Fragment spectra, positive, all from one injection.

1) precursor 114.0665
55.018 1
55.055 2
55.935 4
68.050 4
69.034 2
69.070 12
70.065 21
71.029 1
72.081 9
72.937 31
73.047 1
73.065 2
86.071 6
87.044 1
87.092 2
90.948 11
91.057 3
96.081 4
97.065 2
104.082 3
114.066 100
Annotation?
Likely formula C4H7N3O ([M+H]+, ion C4H8N3O+). RT = 0.8 min

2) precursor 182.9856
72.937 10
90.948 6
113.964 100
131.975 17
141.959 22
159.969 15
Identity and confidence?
Likely inorganic or metal-containing ion. Confidence 0.80. RT = 0.8 min

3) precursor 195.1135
70.065 40 C4H8N+
71.069 2
98.060 12 C5H8NO+ (loss of C5H7NO)
121.029 3 C7H5O2+ (loss of C3H10N2)
131.951 2
149.962 2
172.978 2
195.113 100 C10H15N2O2+ precursor
Identity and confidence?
Tentatively O=C1C2CCCN2C(=O)C2CCCN12 or a related isomer (C10H14N2O2, [M+H]+). Confidence 0.64. RT = 0.8 min.
Possible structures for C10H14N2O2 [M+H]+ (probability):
O=C1C2CCCN2C(=O)C2CCCN12: 0.64
something else: 0.36

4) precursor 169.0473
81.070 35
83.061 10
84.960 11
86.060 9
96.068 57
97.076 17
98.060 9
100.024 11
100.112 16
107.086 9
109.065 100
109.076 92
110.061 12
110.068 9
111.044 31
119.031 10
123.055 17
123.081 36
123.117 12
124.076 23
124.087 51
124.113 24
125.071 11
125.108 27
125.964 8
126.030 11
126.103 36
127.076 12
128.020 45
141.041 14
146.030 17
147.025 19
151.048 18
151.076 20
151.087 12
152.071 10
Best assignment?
Best ion formula, uncertain: C6H10NaO4+. A better scan would help confirm this. Some main peaks are unassigned, so the spectrum may be mixed. RT = 0.8 min

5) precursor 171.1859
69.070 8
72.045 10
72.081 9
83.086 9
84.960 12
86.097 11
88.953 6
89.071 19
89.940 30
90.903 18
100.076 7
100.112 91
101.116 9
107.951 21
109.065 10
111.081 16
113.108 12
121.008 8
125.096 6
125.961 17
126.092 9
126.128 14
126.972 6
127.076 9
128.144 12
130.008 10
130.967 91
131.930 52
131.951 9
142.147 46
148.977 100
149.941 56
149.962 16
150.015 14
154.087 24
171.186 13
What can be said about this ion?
Best ion formula, uncertain: C10H23N2+. A better scan would help confirm this. Some main peaks are unassigned, so the spectrum may be mixed. RT = 0.8 min

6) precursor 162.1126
60.081 19 C3H10N+
69.034 2 C4H5O+ (loss of C3H11NO2)
71.050 3 C4H7O+ (loss of C3H9NO2)
80.945 8
83.013 4 C4H3O2+ (loss of C3H13NO)
83.049 5 C5H7O+ (loss of C2H9NO2)
84.960 5
85.029 10 C4H5O2+ (loss of C3H11NO)
98.956 2
99.044 4 C5H7O2+ (loss of C2H9NO)
102.092 6 C5H12NO+ (loss of C2H4O2)
103.039 25 C4H7O3+ (loss of C3H9N)
116.966 12
117.055 8 C5H9O3+ (loss of C2H7N)
138.986 3
139.983 42
140.982 2
162.113 100 C7H16NO3+ precursor
Annotation?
Composition C7H16NO3+; not identified further. Confidence 0.92. RT = 0.8 min

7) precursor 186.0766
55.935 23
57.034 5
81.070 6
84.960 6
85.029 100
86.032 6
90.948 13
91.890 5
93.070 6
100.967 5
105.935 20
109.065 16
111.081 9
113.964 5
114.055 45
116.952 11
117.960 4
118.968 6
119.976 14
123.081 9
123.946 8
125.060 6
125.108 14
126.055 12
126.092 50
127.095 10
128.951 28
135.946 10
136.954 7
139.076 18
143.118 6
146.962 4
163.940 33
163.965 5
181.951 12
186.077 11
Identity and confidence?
Likely inorganic or metal-containing ion. A better scan would help confirm this. Confidence 0.78. RT = 0.8 min

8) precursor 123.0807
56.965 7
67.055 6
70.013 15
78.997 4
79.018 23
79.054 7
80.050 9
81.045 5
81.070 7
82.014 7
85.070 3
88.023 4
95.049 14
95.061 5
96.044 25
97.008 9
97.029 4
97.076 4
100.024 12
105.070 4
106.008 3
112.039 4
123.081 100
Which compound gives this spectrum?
Likely formula C8H10O ([M+H]+, ion C8H11O+). RT = 0.9 min

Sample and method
Organism: Homo sapiens
Mass spectrometer: Q Exactive
Study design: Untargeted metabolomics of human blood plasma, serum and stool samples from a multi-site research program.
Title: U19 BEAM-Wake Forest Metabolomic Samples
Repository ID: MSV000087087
